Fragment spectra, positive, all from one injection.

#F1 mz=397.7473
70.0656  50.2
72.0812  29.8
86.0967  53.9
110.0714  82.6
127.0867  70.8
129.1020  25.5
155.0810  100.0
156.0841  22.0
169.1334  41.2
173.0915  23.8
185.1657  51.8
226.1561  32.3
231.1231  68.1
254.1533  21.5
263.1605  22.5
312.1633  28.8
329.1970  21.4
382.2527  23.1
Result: Small ions: 173.0915 C7H13N2O3+, 127.0867 C6H11N2O+, 86.0967 C5H12N+, 72.0812 C4H10N+, 70.0656 C4H8N+. Possible markers: 86.0967 (leucine or isoleucine immonium), 70.0656 (proline immonium). Formula: undetermined. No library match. RT = 204 s

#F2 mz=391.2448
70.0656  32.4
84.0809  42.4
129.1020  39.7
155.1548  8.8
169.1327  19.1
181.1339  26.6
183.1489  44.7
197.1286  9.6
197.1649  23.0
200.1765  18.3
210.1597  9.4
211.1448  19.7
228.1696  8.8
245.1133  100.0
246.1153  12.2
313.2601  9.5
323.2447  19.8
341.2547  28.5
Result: Small ions: 155.1548 C9H19N2+, 84.0809 C5H10N+, 70.0656 C4H8N+. Possible markers: 84.0809 (lysine or pipecolate immonium), 70.0656 (proline immonium). Formula: undetermined. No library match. RT = 210 s

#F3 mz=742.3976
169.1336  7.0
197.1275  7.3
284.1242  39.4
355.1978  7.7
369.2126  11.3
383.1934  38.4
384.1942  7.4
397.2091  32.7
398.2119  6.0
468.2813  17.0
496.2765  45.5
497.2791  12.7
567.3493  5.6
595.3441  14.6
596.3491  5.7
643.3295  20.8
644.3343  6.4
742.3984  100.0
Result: Tentatively CCC(C)C(NC(=O)C(CCC(=O)O)NC(=O)CNC(=O)C1CCCN1C(=O)C(N)C(C)C)C(=O)NC(C(=O)NC(CCC(=O)O)C(=O)O)C(C)C or a related isomer (C33H55N7O12, [M+H]+). Confidence 0.62. RT = 208 s.
Structure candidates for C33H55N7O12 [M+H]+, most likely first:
- CCC(C)C(NC(=O)C(CCC(=O)O)NC(=O)CNC(=O)C1CCCN1C(=O)C(N)C(C)C)C(=O)NC(C(=O)NC(CCC(=O)O)C(=O)O)C(C)C, p=0.62
- CC(C)CC(NC(=O)C(CCC(=O)O)NC(=O)CNC(=O)C1CCCN1C(=O)C(N)C(C)C)C(=O)NC(C(=O)NC(CCC(=O)O)C(=O)O)C(C)C (in silico), p=0.03
- other, p=0.35
Peaks:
- 169.1336 C9H17N2O+
- 197.1275 C10H17N2O2+
- 383.1934 C17H27N4O6+
- 397.2091 C18H29N4O6+
- 643.3295 C28H47N6O11+ (loss of C5H9NO)
- 742.3984 precursor

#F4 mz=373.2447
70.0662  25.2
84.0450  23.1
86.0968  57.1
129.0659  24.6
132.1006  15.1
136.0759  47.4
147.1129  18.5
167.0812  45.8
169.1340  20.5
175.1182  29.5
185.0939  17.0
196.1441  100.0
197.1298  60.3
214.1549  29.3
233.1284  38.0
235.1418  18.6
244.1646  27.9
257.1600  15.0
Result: Ion formula probably C17H33N4O5+. Confidence 0.61. RT = 210 s.
Structure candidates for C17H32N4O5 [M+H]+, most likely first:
- Gln-Ile-Leu, CCC(C)C(NC(=O)C(N)CCC(N)=O)C(=O)NC(CC(C)C)C(=O)O, p=0.14
- Gln-Ile-Ile, CCC(C)C(NC(=O)C(NC(=O)C(N)CCC(N)=O)C(C)CC)C(=O)O, p=0.10
- Leu-Gln-Leu, CC(C)CC(N)C(=O)NC(CCC(N)=O)C(=O)NC(CC(C)C)C(=O)O, p=0.06
- Ile-Gln-Ile, CCC(C)C(N)C(=O)NC(CCC(N)=O)C(=O)NC(C(=O)O)C(C)CC, p=0.04
- other, p=0.66
Peaks:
- 84.0450 C4H6NO+
- 86.0968 C5H12N+
- 129.0659 C5H9N2O2+
- 136.0759 C8H10NO+
- 147.1129 C6H15N2O2+
- 167.0812 C8H11N2O2+
- 169.1340 C9H17N2O+
- 175.1182 C6H15N4O2+
- 185.0939 C11H11N3+•
- 196.1441 C10H18N3O+
- 214.1549 C10H20N3O2+
- 244.1646 C11H22N3O3+
- 257.1600 C11H21N4O3+

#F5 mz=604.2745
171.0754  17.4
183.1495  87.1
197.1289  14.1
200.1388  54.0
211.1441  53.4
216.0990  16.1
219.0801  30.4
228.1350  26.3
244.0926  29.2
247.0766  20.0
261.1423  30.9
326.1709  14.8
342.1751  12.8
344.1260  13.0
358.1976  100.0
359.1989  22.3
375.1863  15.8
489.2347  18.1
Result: Formula: undetermined. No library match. RT = 203 s

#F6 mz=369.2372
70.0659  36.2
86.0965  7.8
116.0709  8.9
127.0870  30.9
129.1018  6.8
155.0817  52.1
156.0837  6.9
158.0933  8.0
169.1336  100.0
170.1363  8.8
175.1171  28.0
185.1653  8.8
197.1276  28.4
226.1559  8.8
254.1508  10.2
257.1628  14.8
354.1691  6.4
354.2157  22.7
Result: Small ions: 127.0870 C6H11N2O+, 116.0709 C5H10NO2+, 86.0965 C5H12N+, 70.0659 C4H8N+. Possible markers: 70.0659 (proline immonium). Ranked ion formulas (unconfirmed): C19H33N2O5+ (81% of fragment height). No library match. RT = 201 s

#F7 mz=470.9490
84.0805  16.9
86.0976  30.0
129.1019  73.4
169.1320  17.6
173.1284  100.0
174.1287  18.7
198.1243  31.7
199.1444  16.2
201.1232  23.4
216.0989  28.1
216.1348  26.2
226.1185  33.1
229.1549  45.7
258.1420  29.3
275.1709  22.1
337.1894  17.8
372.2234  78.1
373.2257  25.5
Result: Small ions: 84.0805 C5H10N+. Possible markers: 84.0805 (lysine or pipecolate immonium). Formula: undetermined. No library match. RT = 206 s

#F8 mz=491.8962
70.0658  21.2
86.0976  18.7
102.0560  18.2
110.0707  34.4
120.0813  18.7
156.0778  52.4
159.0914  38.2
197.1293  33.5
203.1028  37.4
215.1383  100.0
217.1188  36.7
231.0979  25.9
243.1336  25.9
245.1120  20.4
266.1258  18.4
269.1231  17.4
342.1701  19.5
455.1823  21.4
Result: Small ions: 159.0914 C10H11N2+, 120.0813 C8H10N+, 110.0707 C5H8N3+, 70.0658 C4H8N+. Possible markers: 159.0914 (tryptophan immonium), 120.0813 (phenylalanine immonium), 110.0707 (histidine immonium). Formula: undetermined. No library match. RT = 206 s

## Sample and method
Source given for the study: food fermentation metagenome
MS platform: maXis
Preparation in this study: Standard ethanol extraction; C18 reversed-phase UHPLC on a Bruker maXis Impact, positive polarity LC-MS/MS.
Material: pecorino cheese
Extract: ethanol
Food category: Cheese_sheep_hard
Method: C18 RP-UHPLC, positive, maXis Impact
Project: GFOP - Food - Plate7 cheese
